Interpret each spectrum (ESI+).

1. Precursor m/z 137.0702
strong (>30%): 50.0150 51.0219 [C4H3+ (C3H6N2O lost)] 53.0412
medium (5-30%): 52.0174 52.0301 54.0328 [C3H4N+ (C4H5NO lost)] 55.9338 66.0169 68.0107 76.0155 78.0326 [C5H4N+ (C2H5NO lost)] 79.0293 [C4H3N2+ (C3H6O lost)] 81.9360
weak (<5%): 65.0120
Call: Best ion formula, uncertain: C7H9N2O+. Elutes at 0.6 min.

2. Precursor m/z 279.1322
strong (>30%): 131.0593 [C8H7N2+] 132.0669 147.0889
medium (5-30%): 55.0166 [C3H3O+] 69.0459 [C3H5N2+] 71.0114 [C3H3O2+] 77.0387 [C6H5+ phenyl] 78.0493 88.0318 91.0500 [C2H7N2O2+] 93.0708 [C7H9+] 94.0713 104.0491 [C7H6N+] 108.0778 116.0587 120.0800 [C8H10N+] 133.0679 140.0437 145.0766 [C9H9N2+] 148.0950
weak (<5%): 79.0546 [C6H7+] 106.0654 [C7H8N+]
Call: Likely alpha-ribazole, Cc1cc2ncn(C3OC(CO)C(O)C3O)c2cc1C (C14H18N2O4, [M+H]+). Class: Nucleoside and nucleotide analogues. Elutes at 1.0 min.
Possible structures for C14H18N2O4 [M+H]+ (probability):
- alpha-ribazole, Cc1cc2ncn(C3OC(CO)C(O)C3O)c2cc1C, p=75%
- 2-(5,6-dimethylbenzimidazol-1-yl)oxane-3,4,5-triol, Cc1cc2ncn(C3OCC(O)C(O)C3O)c2cc1C, p=4%
- something else, p=21%

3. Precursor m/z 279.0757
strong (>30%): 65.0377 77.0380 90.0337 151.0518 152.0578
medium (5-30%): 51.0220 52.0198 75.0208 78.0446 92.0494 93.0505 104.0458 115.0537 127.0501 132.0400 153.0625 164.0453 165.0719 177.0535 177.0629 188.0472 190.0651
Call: Low-mass fragments fit 92.0494 C6H6N+, 90.0337 C6H4N+. Formula: undetermined. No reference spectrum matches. Elutes at 1.3 min.

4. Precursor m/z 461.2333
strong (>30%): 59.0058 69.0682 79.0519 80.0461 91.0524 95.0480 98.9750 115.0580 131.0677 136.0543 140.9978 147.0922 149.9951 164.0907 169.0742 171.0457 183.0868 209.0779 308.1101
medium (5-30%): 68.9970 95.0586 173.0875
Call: Low-mass fragments fit 69.0682 C5H9+. Formula: undetermined. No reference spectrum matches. Elutes at 1.7 min.

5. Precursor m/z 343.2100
strong (>30%): 53.0395 [C4H5+] 55.0548 [C4H7+] 57.0315 67.0529 [C5H7+] 69.0322 [C4H5O+] 79.0540 [C6H7+] 91.0526 [C7H7+] 95.0855 [C7H11+]
medium (5-30%): 55.0166 [C3H3O+] 56.0554 57.0686 [C4H9+] 61.0285 [C2H5O2+] 65.0382 [C5H5+] 69.0695 [C5H9+] 80.0582 81.0307 81.0678 83.0487 [C5H7O+] 84.0520 141.0616 158.9946 205.8344
Call: Best ion formula, uncertain: C18H31O6+. Elutes at 1.7 min.

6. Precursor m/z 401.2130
strong (>30%): 55.0534 [C4H7+] 67.0525 [C5H7+] 69.0352 71.0109 77.0398 [C6H5+] 81.0684 [C6H9+] 86.0601 [C4H8NO+] 91.0512 [C2H7N2O2+] 97.0611 98.0923 127.0553 [C10H7+] 130.0565 132.0672 135.0726 136.0588 144.0541 [C8H6N3+] 145.0804 146.0945 [C10H12N+] 169.0740 [C11H9N2+] 198.9136 214.0991 219.0834
Call: Best ion formula, uncertain: C16H29N6O6+. This spectrum alone may not be enough to confirm it. Elutes at 1.7 min.

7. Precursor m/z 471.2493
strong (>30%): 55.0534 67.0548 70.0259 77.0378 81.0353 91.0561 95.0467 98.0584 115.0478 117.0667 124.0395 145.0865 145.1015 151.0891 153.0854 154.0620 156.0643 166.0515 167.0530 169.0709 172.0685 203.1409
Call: Low-mass fragments fit 145.1015 C11H13+, 67.0548 C5H7+, 55.0534 C4H7+. Formula: undetermined. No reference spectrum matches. Elutes at 1.8 min.

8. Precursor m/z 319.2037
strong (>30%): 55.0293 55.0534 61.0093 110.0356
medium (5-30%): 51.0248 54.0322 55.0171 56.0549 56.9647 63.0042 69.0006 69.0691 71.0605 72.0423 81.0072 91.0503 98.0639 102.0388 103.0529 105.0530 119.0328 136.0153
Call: Low-mass fragments fit 105.0530 C4H9O3+, 71.0605 C3H7N2+, 69.0691 C5H9+, 55.0534 C4H7+, 55.0293 C2H3N2+, 55.0171 C3H3O+, 54.0322 C3H4N+. Ranked ion formulas (unconfirmed): C15H31N2O3S+, score 0.16. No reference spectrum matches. Elutes at 1.8 min.

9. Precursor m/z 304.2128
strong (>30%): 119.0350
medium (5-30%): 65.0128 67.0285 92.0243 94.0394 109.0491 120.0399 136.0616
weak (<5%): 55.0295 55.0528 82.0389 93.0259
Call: Low-mass fragments fit 67.0285 C3H3N2+. Ranked ion formulas (unconfirmed): C16H26N5O+, score 0.49. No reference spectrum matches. Elutes at 1.9 min.

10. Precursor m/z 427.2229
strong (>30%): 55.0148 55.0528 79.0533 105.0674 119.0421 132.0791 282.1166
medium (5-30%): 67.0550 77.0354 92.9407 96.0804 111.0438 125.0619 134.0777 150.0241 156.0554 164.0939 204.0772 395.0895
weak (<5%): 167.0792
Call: Low-mass fragments fit 67.0550 C5H7+, 55.0528 C4H7+. Formula: undetermined. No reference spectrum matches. Elutes at 2.0 min.

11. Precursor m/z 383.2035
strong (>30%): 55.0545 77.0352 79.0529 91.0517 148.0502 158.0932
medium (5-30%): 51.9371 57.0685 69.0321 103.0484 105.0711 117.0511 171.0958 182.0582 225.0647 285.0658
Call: Low-mass fragments fit 103.0484 C3H7N2O2+, 57.0685 C4H9+, 55.0545 C4H7+. Formula: undetermined. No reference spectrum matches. Elutes at 2.1 min.

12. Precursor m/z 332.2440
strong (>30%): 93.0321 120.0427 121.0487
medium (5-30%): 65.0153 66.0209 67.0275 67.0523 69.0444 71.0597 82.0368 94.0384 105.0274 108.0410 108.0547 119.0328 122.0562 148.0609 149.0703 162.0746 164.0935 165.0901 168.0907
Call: Low-mass fragments fit 71.0597 C3H7N2+, 69.0444 C3H5N2+, 67.0275 C3H3N2+. Formula: undetermined. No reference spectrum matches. Elutes at 2.1 min.

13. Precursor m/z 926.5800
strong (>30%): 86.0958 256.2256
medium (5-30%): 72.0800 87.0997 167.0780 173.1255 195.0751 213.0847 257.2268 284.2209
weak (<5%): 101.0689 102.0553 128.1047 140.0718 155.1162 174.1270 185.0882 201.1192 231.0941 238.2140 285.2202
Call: Low-mass fragments fit 86.0958 C5H12N+, 72.0800 C4H10N+. Formula: undetermined. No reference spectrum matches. Elutes at 2.2 min.

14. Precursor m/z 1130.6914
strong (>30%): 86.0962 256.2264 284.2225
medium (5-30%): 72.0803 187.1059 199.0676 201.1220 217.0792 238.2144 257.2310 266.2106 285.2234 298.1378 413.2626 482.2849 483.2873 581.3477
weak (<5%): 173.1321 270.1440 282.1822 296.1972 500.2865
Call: Low-mass fragments fit 86.0962 C5H12N+, 72.0803 C4H10N+. Formula: undetermined. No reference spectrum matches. Elutes at 2.2 min.

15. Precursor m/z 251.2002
strong (>30%): 55.0530 [C4H7+]
medium (5-30%): 53.0381 [C4H5+] 56.0552 65.0371 [C5H5+] 66.0398 67.0547 [C5H7+] 68.9947 77.0373 [C6H5+] 79.0546 [C6H7+] 81.0702 [C6H9+] 83.0469 91.0532 [C7H7+] 92.0556 95.0476 [C6H7O+] 104.0596 115.0554 [C9H7+] 117.0668 128.0597 129.0672 177.0674
weak (<5%): 79.0193
Call: Likely formula C16H26O2 ([M+H]+, ion C16H27O2+). Elutes at 2.3 min.

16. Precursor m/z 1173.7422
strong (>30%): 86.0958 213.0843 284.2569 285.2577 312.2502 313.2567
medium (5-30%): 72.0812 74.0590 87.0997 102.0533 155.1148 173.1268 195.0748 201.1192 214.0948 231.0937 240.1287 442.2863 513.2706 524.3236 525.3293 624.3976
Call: Low-mass fragments fit 102.0533 C4H8NO2+, 86.0958 C5H12N+, 74.0590 C3H8NO+, 72.0812 C4H10N+. Formula: undetermined. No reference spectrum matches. Elutes at 2.3 min.

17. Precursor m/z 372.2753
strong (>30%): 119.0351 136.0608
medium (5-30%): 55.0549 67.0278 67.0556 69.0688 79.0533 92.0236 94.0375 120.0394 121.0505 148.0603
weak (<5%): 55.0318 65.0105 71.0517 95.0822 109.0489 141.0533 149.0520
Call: Low-mass fragments fit 69.0688 C5H9+, 67.0556 C5H7+, 67.0278 C3H3N2+, 55.0549 C4H7+. Formula: undetermined. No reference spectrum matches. Elutes at 2.4 min.

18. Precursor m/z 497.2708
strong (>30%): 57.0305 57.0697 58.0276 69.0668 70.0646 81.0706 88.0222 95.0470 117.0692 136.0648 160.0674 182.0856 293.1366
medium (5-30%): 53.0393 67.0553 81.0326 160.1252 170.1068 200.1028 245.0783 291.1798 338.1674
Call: Low-mass fragments fit 81.0706 C6H9+, 70.0646 C4H8N+, 67.0553 C5H7+, 58.0276 C2H4NO+, 57.0697 C4H9+, 53.0393 C4H5+. Formula: undetermined. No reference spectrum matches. Elutes at 2.4 min.

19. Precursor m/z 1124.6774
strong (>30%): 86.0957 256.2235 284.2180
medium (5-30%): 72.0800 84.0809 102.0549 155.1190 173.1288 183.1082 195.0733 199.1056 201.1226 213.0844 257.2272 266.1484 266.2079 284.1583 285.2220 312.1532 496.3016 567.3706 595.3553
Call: Low-mass fragments fit 155.1190 C8H15N2O+, 102.0549 C4H8NO2+, 86.0957 C5H12N+, 84.0809 C5H10N+, 72.0800 C4H10N+. Formula: undetermined. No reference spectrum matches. Elutes at 2.4 min.

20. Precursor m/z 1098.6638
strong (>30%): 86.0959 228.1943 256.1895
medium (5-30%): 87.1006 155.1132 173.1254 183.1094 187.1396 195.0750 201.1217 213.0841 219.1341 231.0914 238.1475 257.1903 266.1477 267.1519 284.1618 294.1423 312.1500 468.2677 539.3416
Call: Low-mass fragments fit 86.0959 C5H12N+. Formula: undetermined. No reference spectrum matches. Elutes at 2.5 min.

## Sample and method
Source: Antarctic bacteria
Instrument: Agilent QTOF
Medium: IMA
Data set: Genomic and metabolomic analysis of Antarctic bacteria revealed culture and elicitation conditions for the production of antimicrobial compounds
Keywords: Metabolome, Antarctic, Bacteria
